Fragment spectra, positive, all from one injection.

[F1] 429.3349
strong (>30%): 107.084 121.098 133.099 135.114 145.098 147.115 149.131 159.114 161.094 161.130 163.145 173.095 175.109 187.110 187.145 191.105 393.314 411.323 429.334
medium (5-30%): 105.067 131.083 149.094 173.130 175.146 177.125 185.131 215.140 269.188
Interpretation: Composition C28H45O3+; not identified further. This scan alone may not settle the call. Some main peaks are unassigned, so the spectrum may be mixed. Observed at 486 s.

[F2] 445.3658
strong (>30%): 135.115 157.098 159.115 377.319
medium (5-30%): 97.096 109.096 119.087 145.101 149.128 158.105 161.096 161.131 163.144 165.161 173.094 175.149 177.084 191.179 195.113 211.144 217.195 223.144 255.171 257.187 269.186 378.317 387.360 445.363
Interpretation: Ion formula probably C29H49O3+. Some main peaks are unassigned, so the spectrum may be mixed. Observed at 487 s.

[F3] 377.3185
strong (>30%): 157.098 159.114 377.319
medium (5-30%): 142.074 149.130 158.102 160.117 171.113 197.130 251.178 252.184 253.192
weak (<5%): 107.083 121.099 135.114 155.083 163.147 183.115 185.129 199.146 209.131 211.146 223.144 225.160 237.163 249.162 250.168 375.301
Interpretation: Ion formula probably C28H41+. This scan alone may not settle the call. Some main peaks are unassigned, so the spectrum may be mixed. Observed at 487 s.

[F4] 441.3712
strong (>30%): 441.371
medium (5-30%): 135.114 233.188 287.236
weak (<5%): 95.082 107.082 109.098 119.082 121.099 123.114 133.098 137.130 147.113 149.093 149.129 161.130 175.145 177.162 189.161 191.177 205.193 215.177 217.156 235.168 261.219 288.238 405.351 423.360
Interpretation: Ion formula probably C30H49O2+. This scan alone may not settle the call. Observed at 489 s.

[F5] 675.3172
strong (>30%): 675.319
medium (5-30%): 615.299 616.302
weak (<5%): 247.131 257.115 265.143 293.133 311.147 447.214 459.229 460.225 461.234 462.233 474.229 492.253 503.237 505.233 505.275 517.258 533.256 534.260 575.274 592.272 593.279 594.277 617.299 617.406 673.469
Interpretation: Ion formula probably C40H43N4O6+. This scan alone may not settle the call. Observed at 489 s.
Peak assignments: m/z 293.133 C23H17+; m/z 459.229 C28H31N2O4+; m/z 492.253 C33H34NO3+ loss of C7H9N3O3; m/z 503.237 C38H31O+ loss of C2H12N4O5; m/z 505.233 C29H33N2O6+ loss of C11H10N2; m/z 594.277 C39H36N3O3+ loss of CH7NO3; m/z 615.299 C38H39N4O4+ loss of C2H4O2; m/z 617.299 C39H41N2O5+ loss of CH2N2O; m/z 675.319 C40H43N4O6+ (precursor)

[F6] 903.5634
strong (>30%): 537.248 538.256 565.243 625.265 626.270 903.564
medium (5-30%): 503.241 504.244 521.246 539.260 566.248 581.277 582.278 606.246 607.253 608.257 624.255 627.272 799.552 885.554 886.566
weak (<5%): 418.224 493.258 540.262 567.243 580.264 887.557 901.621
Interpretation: Ion C55H75N4O7+, likely [M+H]+ of C55H74N4O7; structure open. This scan alone may not settle the call. Observed at 493 s.
Peak assignments: m/z 537.248 C32H33N4O4+; m/z 565.243 C33H33N4O5+; m/z 581.277 C34H37N4O5+; m/z 606.246 C37H36NO7+; m/z 607.253 C35H35N4O6+; m/z 624.255 C35H36N4O7+•; m/z 625.265 C35H37N4O7+; m/z 885.554 C55H73N4O6+ loss of H2O; m/z 903.564 C55H75N4O7+ (precursor)

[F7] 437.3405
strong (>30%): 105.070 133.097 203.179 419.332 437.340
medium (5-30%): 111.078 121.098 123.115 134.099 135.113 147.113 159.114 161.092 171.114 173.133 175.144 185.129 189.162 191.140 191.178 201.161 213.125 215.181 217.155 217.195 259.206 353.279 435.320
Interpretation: Composition C30H45O2+; not identified further. Some main peaks are unassigned, so the spectrum may be mixed. Observed at 496 s.

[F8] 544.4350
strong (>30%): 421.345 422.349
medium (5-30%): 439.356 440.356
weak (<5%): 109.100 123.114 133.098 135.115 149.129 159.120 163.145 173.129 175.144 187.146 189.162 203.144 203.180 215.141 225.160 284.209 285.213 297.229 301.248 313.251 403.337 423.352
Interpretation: Ion C34H58NO4+, likely [M+NH4]+ of C34H54O4; structure open. Some main peaks are unassigned, so the spectrum may be mixed. Observed at 497 s.

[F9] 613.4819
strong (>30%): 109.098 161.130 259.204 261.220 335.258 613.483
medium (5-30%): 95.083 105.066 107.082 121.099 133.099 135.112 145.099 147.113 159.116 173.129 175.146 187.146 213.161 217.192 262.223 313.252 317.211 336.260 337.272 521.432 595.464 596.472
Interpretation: Composition C39H65O5+; not identified further. This scan alone may not settle the call. Some main peaks are unassigned, so the spectrum may be mixed. Observed at 498 s.

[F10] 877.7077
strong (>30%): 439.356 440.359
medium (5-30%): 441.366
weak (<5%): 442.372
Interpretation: Ion formula probably C60H93O4+. Another ion of the same compound would help confirm this. Observed at 500 s.
Peak assignments: m/z 439.356 C30H47O2+

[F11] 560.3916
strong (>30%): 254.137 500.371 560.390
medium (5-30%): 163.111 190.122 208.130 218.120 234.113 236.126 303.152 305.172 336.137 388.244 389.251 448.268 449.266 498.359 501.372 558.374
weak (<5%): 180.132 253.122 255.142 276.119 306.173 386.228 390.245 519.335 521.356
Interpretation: Ion C31H55NNaO6+, likely [M+Na]+ of C31H55NO6; structure open. Observed at 502 s.
Peak assignments: m/z 163.111 C11H15O+; m/z 190.122 C12H16NO+; m/z 208.130 C10H19NNaO2+; m/z 234.113 C13H16NO3+; m/z 236.126 C11H19NNaO3+; m/z 253.122 C17H17O2+; m/z 254.137 C11H21NNaO4+; m/z 305.172 C16H26NaO4+; m/z 386.228 C21H33NNaO4+ loss of C10H22O2; m/z 388.244 C21H35NNaO4+ loss of C10H20O2; m/z 448.268 C23H39NNaO6+ loss of C8H16; m/z 500.371 C29H51NNaO4+ loss of C2H4O2; m/z 560.390 C31H55NNaO6+ (precursor)

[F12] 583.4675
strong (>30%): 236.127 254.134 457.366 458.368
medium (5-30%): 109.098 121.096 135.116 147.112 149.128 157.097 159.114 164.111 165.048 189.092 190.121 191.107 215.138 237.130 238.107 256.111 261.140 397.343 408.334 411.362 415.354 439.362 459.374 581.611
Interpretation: Fragments with one fitting formula: 157.097 C7H13N2O2+, 149.128 C6H17N2O2+, 147.112 C6H15N2O2+. Observed at 503 s.

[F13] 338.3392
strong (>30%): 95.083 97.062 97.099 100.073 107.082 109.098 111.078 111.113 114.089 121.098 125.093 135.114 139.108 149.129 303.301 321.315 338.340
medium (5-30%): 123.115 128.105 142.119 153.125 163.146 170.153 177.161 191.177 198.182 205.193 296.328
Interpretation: Ion formula probably C22H44NO+. This scan alone may not settle the call. Some main peaks are unassigned, so the spectrum may be mixed. Observed at 504 s.

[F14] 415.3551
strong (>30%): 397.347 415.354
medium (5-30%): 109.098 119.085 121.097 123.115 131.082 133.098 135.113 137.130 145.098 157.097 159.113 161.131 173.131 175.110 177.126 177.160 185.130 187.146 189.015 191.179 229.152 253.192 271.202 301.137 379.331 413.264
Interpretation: Composition C28H47O2+; not identified further. This scan alone may not settle the call. Observed at 504 s.

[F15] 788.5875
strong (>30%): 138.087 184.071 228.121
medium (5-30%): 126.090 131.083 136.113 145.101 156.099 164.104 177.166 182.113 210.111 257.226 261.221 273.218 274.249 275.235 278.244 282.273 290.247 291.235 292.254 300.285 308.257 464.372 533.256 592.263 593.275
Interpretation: Fragments with one fitting formula: 145.101 C11H13+, 136.113 C9H14N+. Observed at 504 s.

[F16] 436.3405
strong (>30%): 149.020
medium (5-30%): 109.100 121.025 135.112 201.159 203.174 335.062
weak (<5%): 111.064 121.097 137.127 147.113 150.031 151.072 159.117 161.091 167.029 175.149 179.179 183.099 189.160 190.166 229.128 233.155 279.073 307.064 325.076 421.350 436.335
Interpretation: Ion formula probably C26H46NO4+. Some main peaks are unassigned, so the spectrum may be mixed. Observed at 507 s.

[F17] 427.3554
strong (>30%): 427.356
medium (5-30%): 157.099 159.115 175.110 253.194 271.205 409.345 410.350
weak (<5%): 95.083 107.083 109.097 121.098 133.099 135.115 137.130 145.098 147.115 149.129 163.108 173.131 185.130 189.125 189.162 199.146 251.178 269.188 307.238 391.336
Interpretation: Composition C29H47O2+; not identified further. This scan alone may not settle the call. Observed at 508 s.

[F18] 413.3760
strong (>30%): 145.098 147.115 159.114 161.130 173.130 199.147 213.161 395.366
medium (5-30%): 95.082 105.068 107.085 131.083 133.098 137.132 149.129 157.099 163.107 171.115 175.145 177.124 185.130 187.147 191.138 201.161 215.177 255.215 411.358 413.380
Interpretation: Composition C29H49O+; not identified further. This scan alone may not settle the call. Some main peaks are unassigned, so the spectrum may be mixed. Observed at 508 s.

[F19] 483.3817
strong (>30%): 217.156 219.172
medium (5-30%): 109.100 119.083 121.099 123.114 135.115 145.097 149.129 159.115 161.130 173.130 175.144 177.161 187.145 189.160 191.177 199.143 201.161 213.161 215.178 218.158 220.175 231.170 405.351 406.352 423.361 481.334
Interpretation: Composition C32H51O3+; not identified further. This scan alone may not settle the call. Some main peaks are unassigned, so the spectrum may be mixed. Observed at 508 s.

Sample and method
Species: Atta texana
MS platform: maXis
Sample: method: C18 reversed phase LC, maXis Q-TOF, ESI positive; material: fungus garden; extract: dichloromethane-methanol (2:1); setting: fungus garden layer D
Title: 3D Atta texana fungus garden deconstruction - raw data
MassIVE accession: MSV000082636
